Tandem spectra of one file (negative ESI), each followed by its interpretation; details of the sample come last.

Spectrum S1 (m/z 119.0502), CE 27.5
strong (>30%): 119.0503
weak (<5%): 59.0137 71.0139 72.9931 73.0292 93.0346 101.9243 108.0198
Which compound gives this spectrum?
Ion C8H7O-, likely [M-H]- of C8H8O; structure open.

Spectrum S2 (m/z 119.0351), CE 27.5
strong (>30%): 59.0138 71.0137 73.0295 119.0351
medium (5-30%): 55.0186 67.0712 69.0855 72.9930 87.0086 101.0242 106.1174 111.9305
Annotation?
Ion formula probably C4H7O4-. The call may need more than this one scan.
Peaks:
  m/z 55.0186 C3H3O- loss of CH2O2 + H2O
  m/z 59.0138 C2H3O2- loss of C2H4O2
  m/z 71.0137 C3H3O2- loss of CH4O2
  m/z 72.9930 C2HO3- loss of C2H6O
  m/z 73.0295 C3H5O2- loss of CH2O2
  m/z 87.0086 C3H3O3- loss of CH4O
  m/z 101.0242 C4H5O3- loss of H2O
  m/z 119.0351 precursor

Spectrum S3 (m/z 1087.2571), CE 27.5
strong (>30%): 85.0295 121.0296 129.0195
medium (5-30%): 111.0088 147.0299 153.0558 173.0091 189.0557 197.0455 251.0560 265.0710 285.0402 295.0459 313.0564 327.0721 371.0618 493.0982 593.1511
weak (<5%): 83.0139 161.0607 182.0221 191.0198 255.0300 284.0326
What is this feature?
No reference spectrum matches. Formula: undetermined. Small ions: 153.0558 C8H9O3-, 129.0195 C5H5O4-, 111.0088 C5H3O3-, 85.0295 C4H5O2-.

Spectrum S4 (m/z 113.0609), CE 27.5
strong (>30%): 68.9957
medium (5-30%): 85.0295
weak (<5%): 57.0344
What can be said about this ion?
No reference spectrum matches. Formula: undetermined. Neutral losses: C2H4 to 85.0295. Small ions: 85.0295 C4H5O2-.

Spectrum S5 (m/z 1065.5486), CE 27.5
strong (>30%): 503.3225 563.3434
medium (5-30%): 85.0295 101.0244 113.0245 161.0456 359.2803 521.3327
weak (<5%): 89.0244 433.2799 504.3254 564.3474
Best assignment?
Tentatively CC(CCC1(O)OC2CC3C4CCC5CC(OC6OC(CO)C(OC7OC(C)C(O)C(O)C7O)C(O)C6OC6OC(CO)C(O)C(O)C6O)CCC5(C)C4CCC3(C)C2C1C)COC1OC(CO)C(O)C(O)C1O or a related isomer (C51H86O23, [M-H]-). Class: Steroids and steroid derivatives.
Peaks:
  m/z 85.0295 C4H5O2-
  m/z 89.0244 C3H5O3-
  m/z 101.0244 C4H5O3-
  m/z 113.0245 C5H5O3-
  m/z 161.0456 C6H9O5-
  m/z 359.2803 C20H39O5-
  m/z 503.3225 C26H47O9-

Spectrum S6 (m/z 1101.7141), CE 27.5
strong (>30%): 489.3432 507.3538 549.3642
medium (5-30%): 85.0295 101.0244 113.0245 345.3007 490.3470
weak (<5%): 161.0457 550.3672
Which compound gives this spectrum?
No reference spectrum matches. Formula: undetermined. Small ions: 113.0245 C5H5O3-, 101.0244 C4H5O3-, 85.0295 C4H5O2-.

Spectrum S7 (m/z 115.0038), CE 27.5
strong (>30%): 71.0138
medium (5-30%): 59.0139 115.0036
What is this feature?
Likely Fumaric acid, O=C(O)C=CC(=O)O (C4H4O4, [M-H]-).
Peaks:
  m/z 59.0139 C2H3O2- acetate or sugar cross-ring ion
  m/z 71.0138 C3H3O2- loss of CO2
  m/z 115.0036 precursor
Ranked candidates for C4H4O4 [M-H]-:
  81% Fumaric acid, O=C(O)C=CC(=O)O
  19% not listed

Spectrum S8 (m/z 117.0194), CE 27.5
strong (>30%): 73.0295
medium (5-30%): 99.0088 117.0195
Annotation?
Likely Succinic acid, O=C(O)CCC(=O)O (C4H6O4, [M-H]-).
Peaks:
  m/z 73.0295 C3H5O2- loss of CO2
  m/z 99.0088 C4H3O3- loss of H2O
  m/z 117.0195 precursor
Ranked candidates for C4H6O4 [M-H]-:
  73% Succinic acid, O=C(O)CCC(=O)O
  27% not listed

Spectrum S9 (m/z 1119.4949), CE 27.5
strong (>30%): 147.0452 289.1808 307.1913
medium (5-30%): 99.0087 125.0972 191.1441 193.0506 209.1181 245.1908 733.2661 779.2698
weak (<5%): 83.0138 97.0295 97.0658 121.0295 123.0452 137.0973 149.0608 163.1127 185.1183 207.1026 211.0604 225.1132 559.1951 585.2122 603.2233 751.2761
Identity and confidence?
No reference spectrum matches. Formula: undetermined. Small ions: 125.0972 C8H13O-, 99.0087 C4H3O3-.

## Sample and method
Source given for the study: Melia azedarach
Acquired on: Q Exactive
Data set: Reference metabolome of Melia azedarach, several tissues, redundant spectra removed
